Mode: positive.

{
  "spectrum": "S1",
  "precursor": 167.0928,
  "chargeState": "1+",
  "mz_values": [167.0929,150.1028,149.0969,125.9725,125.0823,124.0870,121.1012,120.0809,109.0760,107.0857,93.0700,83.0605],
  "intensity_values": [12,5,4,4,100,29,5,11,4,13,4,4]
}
Ion formula probably C7H11N4O+. tR 455 s.
Peaks:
- 109.0760 C6H9N2+ (CH2N2O lost)
- 124.0870 C6H10N3+ (HNCO lost)
- 125.0823 C5H9N4+ (C2H2O lost)
- 167.0929 C7H11N4O+ precursor
Structure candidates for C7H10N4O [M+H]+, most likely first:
- CC(=O)Nc1nc(C)nc(C)n1 (in silico) 0.13
- CC(=O)Nc1ncc(C)c(N)n1 (in silico) 0.03
- not listed 0.84

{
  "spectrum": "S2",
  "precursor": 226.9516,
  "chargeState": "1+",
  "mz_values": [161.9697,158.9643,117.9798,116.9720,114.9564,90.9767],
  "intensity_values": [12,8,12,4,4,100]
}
Reads as inorganic or metal-containing ion. tR 456 s.

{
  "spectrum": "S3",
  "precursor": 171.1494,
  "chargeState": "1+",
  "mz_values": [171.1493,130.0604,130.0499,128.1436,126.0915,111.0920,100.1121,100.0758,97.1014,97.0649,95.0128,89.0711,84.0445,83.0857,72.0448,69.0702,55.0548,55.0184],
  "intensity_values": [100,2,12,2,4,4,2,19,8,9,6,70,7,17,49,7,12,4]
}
[M+H]+ of C9H18N2O; a weak lead is 3-Cyclohexyl-1,1-dimethylurea, CN(C)C(=O)NC1CCCCC1 or something close to it. tR 456 s.
Peaks:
- 55.0184 C3H3O+
- 55.0548 C4H7+
- 69.0702 C5H9+
- 72.0448 C3H6NO+ (C6H13N lost)
- 83.0857 C6H11+ (C3H8N2O lost)
- 84.0445 C4H6NO+ (C5H13N lost)
- 89.0711 C3H9N2O+ (C6H10 lost)
- 97.0649 C6H9O+ (C3H10N2 lost)
- 97.1014 C7H13+ (C2H6N2O lost)
- 100.0758 C5H10NO+ (C4H9N lost)
- 111.0920 C6H11N2+ (C3H8O lost)
- 126.0915 C7H12NO+ (C2H7N lost)
- 171.1493 C9H19N2O+ precursor
Structure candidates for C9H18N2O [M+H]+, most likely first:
- 3-Cyclohexyl-1,1-dimethylurea, CN(C)C(=O)NC1CCCCC1 0.45
- not listed 0.55

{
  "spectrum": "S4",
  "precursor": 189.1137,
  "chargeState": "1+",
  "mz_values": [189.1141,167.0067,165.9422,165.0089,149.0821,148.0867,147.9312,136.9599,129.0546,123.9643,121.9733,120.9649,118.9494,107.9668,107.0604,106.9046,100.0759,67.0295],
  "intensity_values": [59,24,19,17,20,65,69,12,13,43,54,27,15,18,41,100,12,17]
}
Ion formula probably C10H13N4+. The call may need more than this one scan. Much of the strong signal is not assigned to this ion. tR 457 s.

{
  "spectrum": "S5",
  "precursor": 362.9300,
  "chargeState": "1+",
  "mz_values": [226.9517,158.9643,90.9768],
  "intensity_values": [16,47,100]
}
Probably not a sample metabolite as such: salt cluster ion, C2H9O10SNa6+. tR 458 s.

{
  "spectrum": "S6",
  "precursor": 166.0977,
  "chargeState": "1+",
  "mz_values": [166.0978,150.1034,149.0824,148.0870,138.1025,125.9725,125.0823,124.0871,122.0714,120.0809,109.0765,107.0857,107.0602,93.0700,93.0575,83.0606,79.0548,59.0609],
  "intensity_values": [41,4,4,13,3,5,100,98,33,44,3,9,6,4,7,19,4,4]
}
Likely formula C8H11N3O ([M+H]+, ion C8H12N3O+). tR 458 s.
Peaks:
- 83.0606 C4H7N2+ (C4H5NO lost)
- 93.0700 C7H9+ (CH3N3O lost)
- 107.0602 C6H7N2+ (C2H5NO lost)
- 122.0714 C6H8N3+ (C2H4O lost)
- 124.0871 C6H10N3+ (C2H2O lost)
- 148.0870 C8H10N3+ (H2O lost)
- 166.0978 C8H12N3O+ precursor
Structure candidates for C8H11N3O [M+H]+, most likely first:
- N-(2,5-dimethylpyrimidin-4-yl)acetamide, CC(=O)Nc1nc(C)ncc1C (in silico) 0.09
- CC(=O)Nc1cnc(C)nc1C (in silico) 0.04
- CC(=O)Nc1nc(C)cnc1C (in silico) 0.04
- not listed 0.83

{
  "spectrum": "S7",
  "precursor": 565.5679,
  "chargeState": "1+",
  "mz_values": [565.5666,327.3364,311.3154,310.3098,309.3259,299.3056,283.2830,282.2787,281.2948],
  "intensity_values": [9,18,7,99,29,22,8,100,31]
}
Likely N-[2-(hexadecanoylamino)ethyl]octadecanamide, CCCCCCCCCCCCCCCCCC(=O)NCCNC(=O)CCCCCCCCCCCCCCC or a close isomer (C36H72N2O2, [M+H]+). tR 458 s.
Peaks:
- 281.2948 C18H37N2+
- 282.2787 C18H36NO+
- 299.3056 C18H39N2O+
- 309.3259 C20H41N2+
- 310.3098 C20H40NO+
- 327.3364 C20H43N2O+
- 565.5666 C36H73N2O2+ precursor
Structure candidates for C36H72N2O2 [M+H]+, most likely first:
- N-[2-(hexadecanoylamino)ethyl]octadecanamide, CCCCCCCCCCCCCCCCCC(=O)NCCNC(=O)CCCCCCCCCCCCCCC 0.73
- not listed 0.27

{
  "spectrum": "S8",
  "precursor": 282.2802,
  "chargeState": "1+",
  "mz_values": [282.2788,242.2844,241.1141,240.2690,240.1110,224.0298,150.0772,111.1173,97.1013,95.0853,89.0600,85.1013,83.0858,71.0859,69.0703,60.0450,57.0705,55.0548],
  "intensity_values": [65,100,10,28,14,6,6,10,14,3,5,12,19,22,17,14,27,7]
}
Ion formula probably C18H36NO+. May be an in-source fragment. tR 458 s.
Peaks:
- 55.0548 C4H7+
- 57.0705 C4H9+
- 60.0450 C2H6NO+
- 69.0703 C5H9+
- 71.0859 C5H11+
- 83.0858 C6H11+
- 85.1013 C6H13+
- 97.1013 C7H13+
- 111.1173 C8H15+
- 240.2690 C16H34N+ (C2H2O lost)
- 282.2788 C18H36NO+ precursor

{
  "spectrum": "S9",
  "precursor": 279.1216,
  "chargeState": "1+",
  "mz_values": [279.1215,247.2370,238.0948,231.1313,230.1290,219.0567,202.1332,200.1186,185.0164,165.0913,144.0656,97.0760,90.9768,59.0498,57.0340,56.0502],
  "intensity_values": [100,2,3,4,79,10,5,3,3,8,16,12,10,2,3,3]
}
Low-mass fragments fit 144.0656 C6H10NO3+, 97.0760 C5H9N2+. tR 459 s.

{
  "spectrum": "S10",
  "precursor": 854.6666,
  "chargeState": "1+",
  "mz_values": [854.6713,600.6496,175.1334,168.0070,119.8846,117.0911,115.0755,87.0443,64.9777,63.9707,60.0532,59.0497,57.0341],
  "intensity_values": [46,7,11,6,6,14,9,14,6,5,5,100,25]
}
Probably HexCer 41:0;O4, C47H93NO10, as [M+Na]+. This ion alone may not settle the call. tR 459 s.
Peaks:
- 57.0341 C3H5O+
- 59.0497 C3H7O+
- 87.0443 C4H7O2+
- 115.0755 C6H11O2+
- 117.0911 C6H13O2+
- 175.1334 C9H19O3+
- 854.6713 C47H93NNaO10+ precursor

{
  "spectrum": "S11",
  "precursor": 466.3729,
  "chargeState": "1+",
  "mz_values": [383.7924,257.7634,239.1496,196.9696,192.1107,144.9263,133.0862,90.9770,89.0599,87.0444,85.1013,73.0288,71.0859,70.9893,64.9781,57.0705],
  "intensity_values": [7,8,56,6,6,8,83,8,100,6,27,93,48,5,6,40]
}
Likely formula C24H48O7 ([M+NH4]+, ion C24H52NO7+). Class: Carboxylic acids and derivatives. A better scan would help confirm this. tR 459 s.
Peaks:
- 57.0705 C4H9+
- 71.0859 C5H11+
- 73.0288 C3H5O2+
- 85.1013 C6H13+
- 87.0444 C4H7O2+
- 239.1496 C10H23O6+
Structure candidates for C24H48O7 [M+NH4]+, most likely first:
- CCCCCCCCCCCCCC(=O)OCCOCCOCCOCCOCCO 0.05
- CCCCCCCCCCCCCOCCOCCOCCOCCOCCOC=O (in silico) 0.05
- CCCCCCCCCCCCOCCOCCOCCOCCOCCOC(C)=O 0.03
- not listed 0.87

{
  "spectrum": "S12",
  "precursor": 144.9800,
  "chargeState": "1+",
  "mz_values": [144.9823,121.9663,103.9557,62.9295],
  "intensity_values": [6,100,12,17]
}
Reads as inorganic or metal-containing ion. A better scan would help confirm this. tR 460 s.

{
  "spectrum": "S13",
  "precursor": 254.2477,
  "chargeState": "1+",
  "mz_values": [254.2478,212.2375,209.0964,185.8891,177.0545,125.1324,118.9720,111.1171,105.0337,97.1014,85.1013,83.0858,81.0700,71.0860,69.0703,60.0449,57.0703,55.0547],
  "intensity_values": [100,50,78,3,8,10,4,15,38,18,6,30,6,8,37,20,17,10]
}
Likely formula C16H31NO ([M+H]+, ion C16H32NO+). A better scan would help confirm this. tR 460 s.
Peaks:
- 55.0547 C4H7+
- 57.0703 C4H9+
- 60.0449 C2H6NO+
- 69.0703 C5H9+
- 71.0860 C5H11+
- 81.0700 C6H9+
- 83.0858 C6H11+
- 85.1013 C6H13+
- 97.1014 C7H13+
- 111.1171 C8H15+
- 125.1324 C9H17+
- 212.2375 C14H30N+ (C2H2O lost)
- 254.2478 C16H32NO+ precursor

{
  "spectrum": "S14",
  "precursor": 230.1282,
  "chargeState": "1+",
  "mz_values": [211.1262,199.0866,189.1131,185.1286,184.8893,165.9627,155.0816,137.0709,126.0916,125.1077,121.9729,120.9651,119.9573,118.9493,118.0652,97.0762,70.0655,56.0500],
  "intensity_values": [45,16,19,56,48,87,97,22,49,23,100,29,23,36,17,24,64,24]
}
Neutral losses: CH5N to 199.0866. Low-mass fragments fit 126.0916 C7H12NO+, 125.1077 C7H13N2+, 118.0652 C8H8N+, 97.0762 C5H9N2+, 70.0655 C4H8N+, 56.0500 C3H6N+. tR 461 s.

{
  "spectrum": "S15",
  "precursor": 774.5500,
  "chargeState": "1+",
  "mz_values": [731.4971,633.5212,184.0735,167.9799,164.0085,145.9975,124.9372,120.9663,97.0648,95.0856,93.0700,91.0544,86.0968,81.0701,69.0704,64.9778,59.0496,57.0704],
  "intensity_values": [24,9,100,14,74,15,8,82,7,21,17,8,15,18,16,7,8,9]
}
Low-mass fragments fit 95.0856 C7H11+, 93.0700 C7H9+, 91.0544 C7H7+, 86.0968 C5H12N+, 81.0701 C6H9+, 69.0704 C5H9+, 59.0496 C3H7O+, 57.0704 C4H9+. tR 461 s.

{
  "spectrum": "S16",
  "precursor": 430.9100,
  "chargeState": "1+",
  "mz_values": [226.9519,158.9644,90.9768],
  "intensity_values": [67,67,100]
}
Reads as inorganic or metal-containing ion. tR 462 s.

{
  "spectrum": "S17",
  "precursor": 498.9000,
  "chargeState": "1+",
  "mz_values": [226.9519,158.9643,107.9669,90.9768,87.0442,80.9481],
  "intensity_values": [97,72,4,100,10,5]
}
Probably not a sample metabolite as such: salt cluster ion, C7H3O10F6Na6+. tR 462 s.

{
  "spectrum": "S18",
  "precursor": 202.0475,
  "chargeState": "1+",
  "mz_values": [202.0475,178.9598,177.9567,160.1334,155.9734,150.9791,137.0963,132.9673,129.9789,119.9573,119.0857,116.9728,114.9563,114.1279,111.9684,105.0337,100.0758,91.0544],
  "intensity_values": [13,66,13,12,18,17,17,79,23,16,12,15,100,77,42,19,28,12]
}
Ion formula C9H9NNaO3+; adduct and structure open. This ion alone may not settle the call. Much of the strong signal is not assigned to this ion. tR 462 s.

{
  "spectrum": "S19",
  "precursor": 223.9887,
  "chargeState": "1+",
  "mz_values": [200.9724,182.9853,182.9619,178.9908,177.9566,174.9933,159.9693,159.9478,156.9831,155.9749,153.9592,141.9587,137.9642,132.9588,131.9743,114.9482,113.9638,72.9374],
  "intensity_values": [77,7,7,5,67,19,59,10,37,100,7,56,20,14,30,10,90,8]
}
Reads as inorganic or metal-containing ion. tR 463 s.

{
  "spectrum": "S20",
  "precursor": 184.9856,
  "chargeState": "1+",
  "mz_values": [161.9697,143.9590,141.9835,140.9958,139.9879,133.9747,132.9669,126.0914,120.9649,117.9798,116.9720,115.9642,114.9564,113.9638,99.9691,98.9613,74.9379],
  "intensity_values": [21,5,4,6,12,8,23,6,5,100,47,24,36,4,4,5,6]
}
Reads as inorganic or metal-containing ion. tR 463 s.

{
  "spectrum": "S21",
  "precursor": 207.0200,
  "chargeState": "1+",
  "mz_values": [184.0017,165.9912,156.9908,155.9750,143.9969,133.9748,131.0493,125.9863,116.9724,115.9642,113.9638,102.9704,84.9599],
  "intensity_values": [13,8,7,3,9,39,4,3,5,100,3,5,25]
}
Reads as inorganic or metal-containing ion. tR 463 s.

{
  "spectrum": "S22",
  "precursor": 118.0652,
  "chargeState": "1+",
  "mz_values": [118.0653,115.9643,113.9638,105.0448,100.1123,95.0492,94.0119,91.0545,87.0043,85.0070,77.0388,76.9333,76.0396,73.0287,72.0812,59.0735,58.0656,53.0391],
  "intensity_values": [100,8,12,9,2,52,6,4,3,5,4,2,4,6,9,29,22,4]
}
Ion formula probably C8H8N+. tR 463 s.

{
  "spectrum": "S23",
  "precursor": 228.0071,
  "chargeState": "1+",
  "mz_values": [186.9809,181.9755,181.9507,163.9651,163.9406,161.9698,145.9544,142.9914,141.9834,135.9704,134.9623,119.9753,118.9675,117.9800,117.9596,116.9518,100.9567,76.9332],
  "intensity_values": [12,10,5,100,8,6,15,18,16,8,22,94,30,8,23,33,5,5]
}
Reads as inorganic or metal-containing ion. tR 463 s.

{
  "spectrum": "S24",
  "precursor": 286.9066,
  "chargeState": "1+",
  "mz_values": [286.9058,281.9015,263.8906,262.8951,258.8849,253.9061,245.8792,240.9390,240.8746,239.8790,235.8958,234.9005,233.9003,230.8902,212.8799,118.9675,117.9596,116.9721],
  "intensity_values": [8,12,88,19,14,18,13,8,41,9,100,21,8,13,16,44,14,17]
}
Reads as inorganic or metal-containing ion. tR 463 s.

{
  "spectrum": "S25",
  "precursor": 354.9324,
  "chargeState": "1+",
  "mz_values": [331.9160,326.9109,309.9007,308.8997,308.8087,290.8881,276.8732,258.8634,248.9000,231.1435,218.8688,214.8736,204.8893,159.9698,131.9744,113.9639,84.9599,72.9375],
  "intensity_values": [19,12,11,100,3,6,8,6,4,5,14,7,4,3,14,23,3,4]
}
Reads as inorganic or metal-containing ion. tR 464 s.

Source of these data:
Organism or sample type: Homo sapiens
Instrument: Q Exactive
Preparation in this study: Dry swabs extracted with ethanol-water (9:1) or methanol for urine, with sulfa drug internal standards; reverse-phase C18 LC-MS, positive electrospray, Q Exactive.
Clinical group: healthy
Method: C18 positive ESI, Q Exactive
Extract: methanol
Material: urine
Title: Amerindians UrbanizationGradient
